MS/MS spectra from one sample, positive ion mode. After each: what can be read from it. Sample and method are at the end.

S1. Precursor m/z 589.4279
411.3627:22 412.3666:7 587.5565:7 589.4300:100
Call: Composition C30H62NaO9+; not identified further. This ion alone may not settle the call. Eluted at 8.5 min.

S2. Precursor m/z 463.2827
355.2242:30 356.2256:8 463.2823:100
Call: C28H40NaO4+; most likely C28H40O4 as [M+Na]+. No structure assigned. Eluted at 9.0 min.
Fragment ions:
- 355.2242: C21H32NaO3+
- 463.2823: C28H40NaO4+ precursor
Structure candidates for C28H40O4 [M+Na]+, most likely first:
- Jiangxienone, CC(C)C(C)C=CC(C)C1CCC2C(=CC(=O)OC3(C)CCC=CC3=O)C(=O)CCC21C 48%
- something else 52%

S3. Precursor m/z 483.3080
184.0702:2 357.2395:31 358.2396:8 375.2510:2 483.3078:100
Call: Tentative composition C28H44NaO5+. Eluted at 8.6 min.
Fragment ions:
- 357.2395: C21H34NaO3+
- 483.3078: C28H44NaO5+ precursor

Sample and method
Source given for the study: food metagenome
MS platform: maXis
Preparation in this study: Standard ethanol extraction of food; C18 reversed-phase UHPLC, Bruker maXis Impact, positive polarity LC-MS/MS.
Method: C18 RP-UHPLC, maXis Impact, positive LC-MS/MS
Material: Mushrooms_cooked_from_fresh_NS_as_to_fat_added_in_cooking
Extract: ethanol
Project: GFOP - Food - Plate13 complex
Accession: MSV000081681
